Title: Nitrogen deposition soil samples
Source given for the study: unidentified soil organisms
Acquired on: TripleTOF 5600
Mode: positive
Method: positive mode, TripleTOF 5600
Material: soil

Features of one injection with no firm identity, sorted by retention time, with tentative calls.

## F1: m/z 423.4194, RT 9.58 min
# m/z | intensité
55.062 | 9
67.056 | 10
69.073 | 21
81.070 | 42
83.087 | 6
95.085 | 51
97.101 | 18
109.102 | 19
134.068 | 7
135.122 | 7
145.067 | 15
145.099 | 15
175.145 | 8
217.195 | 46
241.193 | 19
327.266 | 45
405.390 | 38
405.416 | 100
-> Ion formula probably C28H55O2+. A better scan would help confirm this.

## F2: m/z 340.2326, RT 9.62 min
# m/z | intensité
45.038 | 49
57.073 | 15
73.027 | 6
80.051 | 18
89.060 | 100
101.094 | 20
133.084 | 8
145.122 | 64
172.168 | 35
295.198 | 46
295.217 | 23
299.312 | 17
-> Ion formula probably C15H34NO7+. This spectrum alone may not be enough to confirm it.
Peaks: 145.122 = C8H17O2+; 89.060 = C4H9O2+

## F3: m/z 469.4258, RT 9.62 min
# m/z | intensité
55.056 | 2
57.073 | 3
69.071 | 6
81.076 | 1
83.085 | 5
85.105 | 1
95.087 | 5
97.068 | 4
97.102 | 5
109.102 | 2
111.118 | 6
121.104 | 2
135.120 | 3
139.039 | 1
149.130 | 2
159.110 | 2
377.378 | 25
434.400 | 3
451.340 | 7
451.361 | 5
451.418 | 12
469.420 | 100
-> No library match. Tentative formulas, best first: C29H57O4+ (score 0.91, explains 53%). Top candidate: [M+H]+ of C29H56O4. Assuming C29H57O4+: fragment formulas: 451.418 C29H55O3+, 377.378 C26H49O+, 111.118 C8H15+, 109.102 C8H13+, 97.102 C7H13+, 95.087 C7H11+, 83.085 C6H11+, 69.071 C5H9+. Losses from the precursor: H2O to 451.418.

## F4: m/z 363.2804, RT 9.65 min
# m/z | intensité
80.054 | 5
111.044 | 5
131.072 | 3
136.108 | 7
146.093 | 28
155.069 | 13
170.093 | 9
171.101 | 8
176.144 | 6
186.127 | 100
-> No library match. Tentative formulas, best first: C25H35N2+ (score 0.44, explains 39%).

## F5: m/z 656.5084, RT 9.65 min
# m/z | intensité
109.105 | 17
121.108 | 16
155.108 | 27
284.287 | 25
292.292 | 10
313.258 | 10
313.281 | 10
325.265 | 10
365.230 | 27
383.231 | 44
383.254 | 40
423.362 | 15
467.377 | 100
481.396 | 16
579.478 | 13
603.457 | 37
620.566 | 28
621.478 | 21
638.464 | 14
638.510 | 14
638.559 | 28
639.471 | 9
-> The ion is C37H70NO8+. Class: Glycerolipids. A better scan would help confirm this.
Peaks: 621.478 = C37H65O7+ (loss of H2O + NH3); 603.457 = C37H63O6+ (loss of 2 H2O + NH3); 579.478 = C32H67O8+ (loss of C5H3N); 467.377 = C28H51O5+

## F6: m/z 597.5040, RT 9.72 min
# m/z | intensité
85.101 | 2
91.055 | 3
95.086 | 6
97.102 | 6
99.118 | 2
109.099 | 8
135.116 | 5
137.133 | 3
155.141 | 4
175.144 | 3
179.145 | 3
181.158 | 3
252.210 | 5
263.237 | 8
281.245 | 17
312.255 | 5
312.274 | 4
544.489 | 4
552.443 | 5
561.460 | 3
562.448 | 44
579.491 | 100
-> Ion formula probably C36H69O6+. This ion alone may not settle the call.

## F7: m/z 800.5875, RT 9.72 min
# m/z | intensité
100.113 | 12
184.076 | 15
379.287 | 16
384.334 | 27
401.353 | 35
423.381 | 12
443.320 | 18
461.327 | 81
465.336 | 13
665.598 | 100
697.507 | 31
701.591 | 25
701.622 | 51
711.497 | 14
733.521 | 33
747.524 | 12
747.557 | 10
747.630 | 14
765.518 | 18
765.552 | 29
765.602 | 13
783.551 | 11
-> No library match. No confident formula. Losses from the precursor: H2O + NH3 to 765.552. Small ions: 100.113 C6H14N+.

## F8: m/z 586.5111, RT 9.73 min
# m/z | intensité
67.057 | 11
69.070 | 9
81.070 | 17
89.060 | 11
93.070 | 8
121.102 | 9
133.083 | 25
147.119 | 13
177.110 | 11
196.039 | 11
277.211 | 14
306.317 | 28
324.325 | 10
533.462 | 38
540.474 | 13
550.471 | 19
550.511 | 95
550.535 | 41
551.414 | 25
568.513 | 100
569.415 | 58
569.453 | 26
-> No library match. No confident formula. Losses from the precursor: HCl to 550.535. Small ions: 121.102 C9H13+, 93.070 C7H9+, 89.060 C4H9O2+, 69.070 C5H9+.
